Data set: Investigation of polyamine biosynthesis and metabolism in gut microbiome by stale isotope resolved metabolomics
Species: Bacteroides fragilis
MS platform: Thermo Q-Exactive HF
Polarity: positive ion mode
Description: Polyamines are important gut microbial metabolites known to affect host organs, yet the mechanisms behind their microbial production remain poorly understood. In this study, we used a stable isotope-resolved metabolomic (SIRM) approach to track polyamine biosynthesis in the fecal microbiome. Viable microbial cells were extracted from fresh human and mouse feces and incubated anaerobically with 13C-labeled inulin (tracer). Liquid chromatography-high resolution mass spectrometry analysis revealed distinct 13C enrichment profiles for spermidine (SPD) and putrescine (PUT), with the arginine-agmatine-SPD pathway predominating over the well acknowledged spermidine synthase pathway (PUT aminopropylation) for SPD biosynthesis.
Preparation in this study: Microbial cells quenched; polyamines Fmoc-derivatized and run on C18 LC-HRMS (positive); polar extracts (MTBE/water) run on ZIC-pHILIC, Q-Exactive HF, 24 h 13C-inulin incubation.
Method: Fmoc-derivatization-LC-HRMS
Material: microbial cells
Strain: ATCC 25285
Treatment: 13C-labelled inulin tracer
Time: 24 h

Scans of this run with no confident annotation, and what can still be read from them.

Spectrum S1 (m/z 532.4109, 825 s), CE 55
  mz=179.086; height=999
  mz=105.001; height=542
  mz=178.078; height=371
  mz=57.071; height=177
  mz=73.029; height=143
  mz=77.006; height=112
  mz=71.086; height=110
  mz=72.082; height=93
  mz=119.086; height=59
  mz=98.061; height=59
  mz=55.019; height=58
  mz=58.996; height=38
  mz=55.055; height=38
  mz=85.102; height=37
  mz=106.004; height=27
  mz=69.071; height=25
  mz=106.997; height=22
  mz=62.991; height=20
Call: The ion is C30H59O5S+. The selected precursor is its M+1 isotope peak.

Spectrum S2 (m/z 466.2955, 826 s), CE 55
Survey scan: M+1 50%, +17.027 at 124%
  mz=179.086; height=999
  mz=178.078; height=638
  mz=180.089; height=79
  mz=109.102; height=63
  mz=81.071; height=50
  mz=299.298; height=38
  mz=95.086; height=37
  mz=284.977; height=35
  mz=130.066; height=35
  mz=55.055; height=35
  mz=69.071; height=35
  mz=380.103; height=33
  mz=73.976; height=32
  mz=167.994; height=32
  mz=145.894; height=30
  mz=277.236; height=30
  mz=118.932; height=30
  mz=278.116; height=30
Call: Ion formula probably C29H40NO4+. Class: Fluorenes. (p = 0.83).
Assigned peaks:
179.086: C14H11+
178.078: C14H10+•
109.102: C8H13+
81.071: C6H9+

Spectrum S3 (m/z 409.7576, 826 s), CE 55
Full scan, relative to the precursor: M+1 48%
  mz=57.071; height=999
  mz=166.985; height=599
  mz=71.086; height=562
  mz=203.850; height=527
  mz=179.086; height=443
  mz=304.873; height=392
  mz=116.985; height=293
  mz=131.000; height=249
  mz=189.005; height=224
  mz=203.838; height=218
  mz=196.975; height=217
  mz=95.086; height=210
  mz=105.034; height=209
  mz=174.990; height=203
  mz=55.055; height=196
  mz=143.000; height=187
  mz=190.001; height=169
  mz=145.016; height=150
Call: Low-mass fragments fit 95.086 C7H11+, 71.086 C5H11+. Formula: undetermined. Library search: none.

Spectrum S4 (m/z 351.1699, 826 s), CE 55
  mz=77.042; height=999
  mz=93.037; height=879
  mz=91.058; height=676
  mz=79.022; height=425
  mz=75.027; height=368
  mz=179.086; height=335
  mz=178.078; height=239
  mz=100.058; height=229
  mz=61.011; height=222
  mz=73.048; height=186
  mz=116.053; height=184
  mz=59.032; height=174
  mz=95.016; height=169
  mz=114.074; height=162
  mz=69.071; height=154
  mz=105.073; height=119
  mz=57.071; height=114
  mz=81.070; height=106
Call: Low-mass fragments fit 81.070 C6H9+, 69.071 C5H9+. Formula candidates: C13H27N4O5S+ (score 0.24, explains 80%). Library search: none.

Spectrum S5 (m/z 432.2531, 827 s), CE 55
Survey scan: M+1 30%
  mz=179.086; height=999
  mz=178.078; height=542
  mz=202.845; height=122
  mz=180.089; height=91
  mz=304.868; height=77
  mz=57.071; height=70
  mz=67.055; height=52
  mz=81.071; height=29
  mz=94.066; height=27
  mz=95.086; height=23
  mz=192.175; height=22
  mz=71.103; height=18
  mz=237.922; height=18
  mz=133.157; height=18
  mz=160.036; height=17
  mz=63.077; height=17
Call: Ion formula probably C28H34NO3+. Class: Fluorenes. (p = 0.65).
Assigned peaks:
179.086: C14H11+
178.078: C14H10+•
67.055: C5H7+
57.071: C4H9+

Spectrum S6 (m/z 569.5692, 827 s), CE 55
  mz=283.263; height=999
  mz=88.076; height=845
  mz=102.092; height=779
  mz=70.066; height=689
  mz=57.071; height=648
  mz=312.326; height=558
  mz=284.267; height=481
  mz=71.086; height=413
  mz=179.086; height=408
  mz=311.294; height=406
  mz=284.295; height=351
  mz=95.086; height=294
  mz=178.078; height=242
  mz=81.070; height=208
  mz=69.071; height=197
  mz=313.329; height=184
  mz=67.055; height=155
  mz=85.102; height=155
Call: Ion formula probably C36H74NO3+. The selected precursor is its M+1 isotope peak. (p = 0.78) The spectrum may be mixed.

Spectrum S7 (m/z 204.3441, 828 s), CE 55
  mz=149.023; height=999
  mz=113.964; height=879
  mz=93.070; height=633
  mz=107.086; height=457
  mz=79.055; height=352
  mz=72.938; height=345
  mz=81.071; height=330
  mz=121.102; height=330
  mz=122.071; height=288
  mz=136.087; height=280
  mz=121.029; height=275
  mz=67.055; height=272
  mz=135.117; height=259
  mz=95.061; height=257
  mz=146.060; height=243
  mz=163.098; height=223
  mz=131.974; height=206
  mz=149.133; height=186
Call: Formula: undetermined. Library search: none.

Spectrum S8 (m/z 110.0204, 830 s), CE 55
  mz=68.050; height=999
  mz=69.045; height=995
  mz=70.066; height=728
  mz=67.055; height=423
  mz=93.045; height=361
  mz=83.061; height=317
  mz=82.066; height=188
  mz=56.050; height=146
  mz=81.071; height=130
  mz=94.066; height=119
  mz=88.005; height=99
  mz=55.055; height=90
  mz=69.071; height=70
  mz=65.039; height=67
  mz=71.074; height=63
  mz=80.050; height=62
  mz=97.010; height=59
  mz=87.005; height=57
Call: Low-mass fragments fit 65.039 C5H5+. Formula: undetermined. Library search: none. The spectrum may be mixed.
